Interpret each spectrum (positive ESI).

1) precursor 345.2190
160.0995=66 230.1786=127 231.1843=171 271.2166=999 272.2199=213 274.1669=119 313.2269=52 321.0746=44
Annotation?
Candidate ion formulas, none certain: C20H29N2O3+ 0.20. It comes off at 272 s.

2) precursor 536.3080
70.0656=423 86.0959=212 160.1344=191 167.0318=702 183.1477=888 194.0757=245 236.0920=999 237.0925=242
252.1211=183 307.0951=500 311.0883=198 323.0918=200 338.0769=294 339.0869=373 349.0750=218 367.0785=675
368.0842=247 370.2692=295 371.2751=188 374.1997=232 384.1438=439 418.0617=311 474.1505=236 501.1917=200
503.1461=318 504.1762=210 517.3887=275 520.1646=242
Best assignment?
By mass alone: 86.0959 C5H12N+, 70.0656 C4H8N+. Often a marker: 86.0959 (leucine or isoleucine immonium), 70.0656 (proline immonium); isomers are possible. It comes off at 273 s.

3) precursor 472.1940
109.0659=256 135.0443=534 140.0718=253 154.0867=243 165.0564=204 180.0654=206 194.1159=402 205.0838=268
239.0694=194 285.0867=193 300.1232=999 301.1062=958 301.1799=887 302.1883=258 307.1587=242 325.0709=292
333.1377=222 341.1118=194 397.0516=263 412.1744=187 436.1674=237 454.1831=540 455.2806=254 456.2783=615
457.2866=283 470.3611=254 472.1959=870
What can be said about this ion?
Mass differences fit H2O to 454.1831. By mass alone: 154.0867 C8H12NO2+. It comes off at 274 s.

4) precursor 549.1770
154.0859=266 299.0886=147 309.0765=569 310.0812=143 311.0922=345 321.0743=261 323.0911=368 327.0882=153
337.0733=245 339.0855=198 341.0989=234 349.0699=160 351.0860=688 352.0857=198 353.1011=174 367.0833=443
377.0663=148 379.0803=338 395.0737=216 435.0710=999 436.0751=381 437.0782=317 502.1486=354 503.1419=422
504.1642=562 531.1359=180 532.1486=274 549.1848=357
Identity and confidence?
Unassigned. It comes off at 275 s.

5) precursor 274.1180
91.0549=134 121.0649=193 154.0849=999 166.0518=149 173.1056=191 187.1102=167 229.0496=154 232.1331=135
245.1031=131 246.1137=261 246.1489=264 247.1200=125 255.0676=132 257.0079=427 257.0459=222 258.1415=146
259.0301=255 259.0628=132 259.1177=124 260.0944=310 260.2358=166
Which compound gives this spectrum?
By mass alone: 121.0649 C8H9O+, 91.0549 C7H7+. It comes off at 277 s.

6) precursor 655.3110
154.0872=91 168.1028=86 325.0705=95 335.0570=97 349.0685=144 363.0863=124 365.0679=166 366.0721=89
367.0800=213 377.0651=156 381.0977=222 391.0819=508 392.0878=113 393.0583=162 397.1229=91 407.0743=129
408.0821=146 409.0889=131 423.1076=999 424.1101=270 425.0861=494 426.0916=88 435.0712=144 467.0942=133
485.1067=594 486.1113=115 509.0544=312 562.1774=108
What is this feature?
By mass alone: 168.1028 C9H14NO2+, 154.0872 C8H12NO2+. It comes off at 281 s.

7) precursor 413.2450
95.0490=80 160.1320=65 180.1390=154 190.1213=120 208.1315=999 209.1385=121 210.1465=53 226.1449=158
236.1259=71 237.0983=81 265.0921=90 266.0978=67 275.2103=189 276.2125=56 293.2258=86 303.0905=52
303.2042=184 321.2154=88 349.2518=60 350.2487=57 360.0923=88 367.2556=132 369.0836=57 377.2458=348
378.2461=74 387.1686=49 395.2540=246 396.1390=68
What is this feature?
Ion formula probably C24H33N2O4+. A better scan would help confirm this. It comes off at 281 s.

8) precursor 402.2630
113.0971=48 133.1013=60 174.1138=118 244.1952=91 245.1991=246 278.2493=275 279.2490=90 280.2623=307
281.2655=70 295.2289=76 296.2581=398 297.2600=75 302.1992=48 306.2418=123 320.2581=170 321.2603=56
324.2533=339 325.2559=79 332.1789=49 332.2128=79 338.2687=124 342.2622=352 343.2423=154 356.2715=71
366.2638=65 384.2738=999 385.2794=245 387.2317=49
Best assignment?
Ion formula probably C22H37NNaO4+. It comes off at 283 s.

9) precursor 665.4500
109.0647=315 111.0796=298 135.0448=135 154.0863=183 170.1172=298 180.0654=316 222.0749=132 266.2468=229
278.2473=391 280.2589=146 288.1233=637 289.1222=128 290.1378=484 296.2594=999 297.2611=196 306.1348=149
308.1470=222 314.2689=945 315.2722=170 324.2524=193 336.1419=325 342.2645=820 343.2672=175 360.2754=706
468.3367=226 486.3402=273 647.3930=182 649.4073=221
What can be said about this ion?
Candidate ion formulas, none certain: C35H61N4O8+ 0.11. It comes off at 283 s.

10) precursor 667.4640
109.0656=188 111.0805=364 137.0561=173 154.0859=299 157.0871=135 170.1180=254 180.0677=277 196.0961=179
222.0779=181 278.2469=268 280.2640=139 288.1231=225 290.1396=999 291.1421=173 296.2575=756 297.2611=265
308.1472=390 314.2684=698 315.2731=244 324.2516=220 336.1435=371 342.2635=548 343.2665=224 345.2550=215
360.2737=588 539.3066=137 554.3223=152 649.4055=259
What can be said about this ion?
By mass alone: 170.1180 C9H16NO2+, 111.0805 C7H11O+, 109.0656 C7H9O+. It comes off at 284 s.

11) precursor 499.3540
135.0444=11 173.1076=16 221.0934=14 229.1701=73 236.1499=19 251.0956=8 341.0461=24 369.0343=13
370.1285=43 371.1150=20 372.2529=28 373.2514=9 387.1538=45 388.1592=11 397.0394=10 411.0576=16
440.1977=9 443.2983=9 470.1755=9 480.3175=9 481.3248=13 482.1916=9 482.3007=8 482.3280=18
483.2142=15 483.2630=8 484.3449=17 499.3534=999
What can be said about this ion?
Mass differences fit NH3 to 482.3280. By mass alone: 173.1076 C11H13N2+. It comes off at 289 s.

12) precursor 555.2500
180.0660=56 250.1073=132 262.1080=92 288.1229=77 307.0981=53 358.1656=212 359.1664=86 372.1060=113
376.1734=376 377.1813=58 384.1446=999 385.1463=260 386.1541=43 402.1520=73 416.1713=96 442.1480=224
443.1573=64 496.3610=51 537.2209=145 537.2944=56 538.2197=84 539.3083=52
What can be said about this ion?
No annotation. It comes off at 290 s.

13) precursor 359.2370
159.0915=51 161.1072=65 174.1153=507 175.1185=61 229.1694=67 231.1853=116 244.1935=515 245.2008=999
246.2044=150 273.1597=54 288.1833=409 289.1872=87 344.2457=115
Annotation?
By mass alone: 159.0915 C10H11N2+. Candidate ion formulas, none certain: C18H35N2O3S+ 0.31. It comes off at 293 s.

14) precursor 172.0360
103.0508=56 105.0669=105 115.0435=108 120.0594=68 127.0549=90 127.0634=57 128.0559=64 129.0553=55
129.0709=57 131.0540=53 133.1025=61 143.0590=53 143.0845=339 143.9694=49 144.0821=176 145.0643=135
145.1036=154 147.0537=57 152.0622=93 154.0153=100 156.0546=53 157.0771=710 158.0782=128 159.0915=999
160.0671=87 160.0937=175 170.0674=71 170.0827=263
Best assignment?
By mass alone: 127.0549 C10H7+. It comes off at 296 s.

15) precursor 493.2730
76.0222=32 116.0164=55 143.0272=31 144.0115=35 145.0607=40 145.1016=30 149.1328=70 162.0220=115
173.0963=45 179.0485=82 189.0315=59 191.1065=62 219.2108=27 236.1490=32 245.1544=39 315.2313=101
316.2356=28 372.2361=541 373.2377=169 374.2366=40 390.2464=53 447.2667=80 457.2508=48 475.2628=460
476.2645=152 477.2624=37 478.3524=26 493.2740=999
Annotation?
Mass differences fit H2O to 475.2628, CH2O2 to 447.2667. Candidate ion formulas, none certain: C26H41N2O5S+ 0.56. Top candidate: [M+H]+ of C26H40N2O5S. Under C26H41N2O5S+: fragments: 475.2628 C26H39N2O4S+, 457.2508 C26H37N2O3S+, 447.2667 C25H39N2O3S+, 390.2464 C23H36NO2S+, 374.2366 C19H36NO4S+, 372.2361 C23H34NOS+, 315.2313 C21H31O2+, 245.1544 C16H21O2+, 236.1490 C10H22NO5+, 219.2108 C16H27+, 191.1065 C12H15O2+, 179.0485 C5H11N2O3S+, 173.0963 C12H13O+, 162.0220 C5H8NO3S+, 149.1328 C11H17+, 145.1016 C11H13+, 145.0607 C5H9N2O3+, 144.0115 C5H6NO2S+, 143.0272 C5H7N2OS+, 116.0164 C4H6NOS+, 76.0222 C2H6NS+. It comes off at 298 s.

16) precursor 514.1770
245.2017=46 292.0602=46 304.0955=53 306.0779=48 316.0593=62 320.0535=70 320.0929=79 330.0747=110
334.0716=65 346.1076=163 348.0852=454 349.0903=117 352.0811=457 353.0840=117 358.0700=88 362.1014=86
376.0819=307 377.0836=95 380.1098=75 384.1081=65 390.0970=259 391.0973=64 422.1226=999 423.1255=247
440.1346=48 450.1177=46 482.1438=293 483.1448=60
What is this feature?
No confident match or formula. It comes off at 299 s.

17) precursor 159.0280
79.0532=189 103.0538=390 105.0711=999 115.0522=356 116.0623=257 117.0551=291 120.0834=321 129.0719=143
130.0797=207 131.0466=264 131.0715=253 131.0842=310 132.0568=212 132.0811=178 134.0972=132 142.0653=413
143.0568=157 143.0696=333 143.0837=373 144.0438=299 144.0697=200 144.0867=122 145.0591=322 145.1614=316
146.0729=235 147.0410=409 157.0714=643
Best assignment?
Unknown. It comes off at 299 s.

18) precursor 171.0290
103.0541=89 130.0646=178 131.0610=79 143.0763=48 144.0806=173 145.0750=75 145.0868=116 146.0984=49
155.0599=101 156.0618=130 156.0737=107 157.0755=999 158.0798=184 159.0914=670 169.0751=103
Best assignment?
No confident match or formula. It comes off at 303 s.

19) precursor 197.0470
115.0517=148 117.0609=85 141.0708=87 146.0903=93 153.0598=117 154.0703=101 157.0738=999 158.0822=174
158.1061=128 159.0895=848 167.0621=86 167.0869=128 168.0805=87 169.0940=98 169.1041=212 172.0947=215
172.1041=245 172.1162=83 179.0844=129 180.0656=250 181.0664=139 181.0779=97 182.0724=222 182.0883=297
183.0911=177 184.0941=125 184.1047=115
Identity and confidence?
No confident match or formula. It comes off at 303 s.

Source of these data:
Species: Lecanicillium psalliotae
Acquired on: Xevo TQ MS
Medium: brown rice
Strain: H35
Data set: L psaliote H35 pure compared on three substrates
Tags: Hyperparasite fungi
